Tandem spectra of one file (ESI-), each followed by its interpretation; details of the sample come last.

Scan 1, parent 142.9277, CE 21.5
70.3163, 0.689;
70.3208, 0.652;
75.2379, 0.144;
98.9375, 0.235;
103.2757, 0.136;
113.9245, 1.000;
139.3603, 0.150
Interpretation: Reads as inorganic or metal-containing ion. A better scan would help confirm this. RT 21.1 min.

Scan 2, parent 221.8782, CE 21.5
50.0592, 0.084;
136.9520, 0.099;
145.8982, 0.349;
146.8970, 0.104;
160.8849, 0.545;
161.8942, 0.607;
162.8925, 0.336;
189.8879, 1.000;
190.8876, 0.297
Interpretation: Reads as inorganic or metal-containing ion. RT 21.1 min.

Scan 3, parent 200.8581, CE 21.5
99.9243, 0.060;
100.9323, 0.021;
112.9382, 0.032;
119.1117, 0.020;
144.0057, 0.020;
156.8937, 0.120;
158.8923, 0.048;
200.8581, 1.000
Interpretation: Reads as inorganic or metal-containing ion. The spectrum may be mixed. RT 21.1 min.

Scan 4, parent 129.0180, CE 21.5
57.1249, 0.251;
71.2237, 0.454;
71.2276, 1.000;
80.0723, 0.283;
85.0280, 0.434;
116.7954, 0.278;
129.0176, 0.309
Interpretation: Reads as inorganic or metal-containing ion. A better scan would help confirm this. The spectrum may be mixed. RT 21.1 min.

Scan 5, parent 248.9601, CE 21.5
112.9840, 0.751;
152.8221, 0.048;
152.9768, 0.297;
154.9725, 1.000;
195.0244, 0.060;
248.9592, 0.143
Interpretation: Reads as inorganic or metal-containing ion. RT 21.1 min.

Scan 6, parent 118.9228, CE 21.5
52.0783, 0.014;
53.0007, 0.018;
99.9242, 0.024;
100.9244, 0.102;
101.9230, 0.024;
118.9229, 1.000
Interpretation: Reads as inorganic or metal-containing ion. The spectrum may be mixed. RT 21.1 min.

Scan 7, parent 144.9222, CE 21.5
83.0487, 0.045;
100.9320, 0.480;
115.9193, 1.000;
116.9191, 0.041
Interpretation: Reads as inorganic or metal-containing ion. RT 21.1 min.

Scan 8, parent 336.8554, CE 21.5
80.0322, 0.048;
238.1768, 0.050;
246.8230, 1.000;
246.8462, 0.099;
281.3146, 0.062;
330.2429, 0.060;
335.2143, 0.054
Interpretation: Reads as inorganic or metal-containing ion. A better scan would help confirm this. RT 21.1 min.

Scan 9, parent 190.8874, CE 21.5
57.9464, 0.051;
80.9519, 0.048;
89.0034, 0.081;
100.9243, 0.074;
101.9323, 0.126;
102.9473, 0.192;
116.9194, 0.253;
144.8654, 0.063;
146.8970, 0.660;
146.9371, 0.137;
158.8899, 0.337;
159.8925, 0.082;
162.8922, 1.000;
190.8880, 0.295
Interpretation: Reads as inorganic or metal-containing ion. The spectrum may be mixed. RT 21.1 min.

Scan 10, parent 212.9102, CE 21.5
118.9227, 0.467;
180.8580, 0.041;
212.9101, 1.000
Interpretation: Reads as inorganic or metal-containing ion. RT 21.1 min.

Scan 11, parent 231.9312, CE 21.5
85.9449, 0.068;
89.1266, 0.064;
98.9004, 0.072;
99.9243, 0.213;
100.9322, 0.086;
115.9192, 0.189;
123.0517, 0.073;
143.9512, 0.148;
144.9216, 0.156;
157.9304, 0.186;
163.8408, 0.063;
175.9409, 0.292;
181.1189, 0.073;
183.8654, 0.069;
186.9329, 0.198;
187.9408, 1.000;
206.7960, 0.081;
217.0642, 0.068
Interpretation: Reads as inorganic or metal-containing ion. RT 21.1 min.

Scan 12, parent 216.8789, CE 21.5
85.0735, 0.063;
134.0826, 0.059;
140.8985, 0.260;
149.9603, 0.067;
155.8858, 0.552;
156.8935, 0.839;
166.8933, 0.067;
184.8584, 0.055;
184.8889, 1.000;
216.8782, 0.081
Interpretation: Reads as inorganic or metal-containing ion. RT 21.2 min.

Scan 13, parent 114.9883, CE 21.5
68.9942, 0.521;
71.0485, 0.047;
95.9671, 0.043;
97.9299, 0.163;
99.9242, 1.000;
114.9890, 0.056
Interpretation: Reads as inorganic or metal-containing ion. A better scan would help confirm this. The spectrum may be mixed. RT 21.2 min.

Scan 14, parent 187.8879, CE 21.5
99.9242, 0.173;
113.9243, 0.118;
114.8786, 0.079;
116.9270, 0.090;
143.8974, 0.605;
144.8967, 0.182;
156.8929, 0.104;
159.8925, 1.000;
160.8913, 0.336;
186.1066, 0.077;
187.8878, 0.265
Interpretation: Reads as inorganic or metal-containing ion. RT 21.2 min.

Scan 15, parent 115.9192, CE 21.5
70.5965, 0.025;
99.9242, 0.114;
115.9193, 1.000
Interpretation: Reads as inorganic or metal-containing ion. A better scan would help confirm this. RT 21.2 min.

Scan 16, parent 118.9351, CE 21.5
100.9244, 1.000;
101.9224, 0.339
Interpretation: Reads as inorganic or metal-containing ion. A better scan would help confirm this. The spectrum may be mixed. RT 21.2 min.

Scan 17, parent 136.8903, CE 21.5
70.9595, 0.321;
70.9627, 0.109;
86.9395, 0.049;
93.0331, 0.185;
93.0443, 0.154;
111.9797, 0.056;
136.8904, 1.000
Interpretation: Reads as inorganic or metal-containing ion. A better scan would help confirm this. The spectrum may be mixed. RT 21.2 min.

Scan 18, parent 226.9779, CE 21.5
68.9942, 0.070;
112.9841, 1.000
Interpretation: Reads as inorganic or metal-containing ion. A better scan would help confirm this. RT 21.2 min.

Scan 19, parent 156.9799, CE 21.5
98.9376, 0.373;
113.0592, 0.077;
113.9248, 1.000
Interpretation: Reads as inorganic or metal-containing ion. RT 21.2 min.

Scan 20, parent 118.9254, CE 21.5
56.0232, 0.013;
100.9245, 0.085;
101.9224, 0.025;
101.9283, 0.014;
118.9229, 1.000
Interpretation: Reads as inorganic or metal-containing ion. A better scan would help confirm this. The spectrum may be mixed. RT 21.2 min.

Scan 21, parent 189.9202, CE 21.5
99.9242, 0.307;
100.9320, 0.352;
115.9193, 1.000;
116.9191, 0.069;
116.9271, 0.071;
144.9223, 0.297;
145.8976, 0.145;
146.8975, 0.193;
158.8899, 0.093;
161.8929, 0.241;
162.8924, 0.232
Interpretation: Reads as inorganic or metal-containing ion. RT 21.2 min.

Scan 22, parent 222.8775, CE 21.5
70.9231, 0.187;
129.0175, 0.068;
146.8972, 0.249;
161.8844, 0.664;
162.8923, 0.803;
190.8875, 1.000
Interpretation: Reads as inorganic or metal-containing ion. RT 21.2 min.

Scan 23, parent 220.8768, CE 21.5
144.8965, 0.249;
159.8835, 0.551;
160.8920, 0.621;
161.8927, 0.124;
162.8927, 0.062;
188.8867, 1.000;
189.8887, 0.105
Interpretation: Reads as inorganic or metal-containing ion. RT 21.2 min.

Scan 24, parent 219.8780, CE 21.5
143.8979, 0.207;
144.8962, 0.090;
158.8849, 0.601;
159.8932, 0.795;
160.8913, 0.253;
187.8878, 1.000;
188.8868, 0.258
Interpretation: Reads as inorganic or metal-containing ion. RT 21.2 min.

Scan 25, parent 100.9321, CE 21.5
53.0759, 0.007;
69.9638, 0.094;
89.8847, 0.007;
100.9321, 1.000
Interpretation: Reads as inorganic or metal-containing ion. A better scan would help confirm this. RT 21.2 min.

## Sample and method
Source: Solanum lycopersicum
Mass spectrometer: Thermo Q Exactive Plus Orbitrap
Method: C30 reversed phase, negative mode
Material: roots
Treatment: hypoxia (48 h waterlogging)
Extract: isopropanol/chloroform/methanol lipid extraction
Strain: Moneymaker
Sample: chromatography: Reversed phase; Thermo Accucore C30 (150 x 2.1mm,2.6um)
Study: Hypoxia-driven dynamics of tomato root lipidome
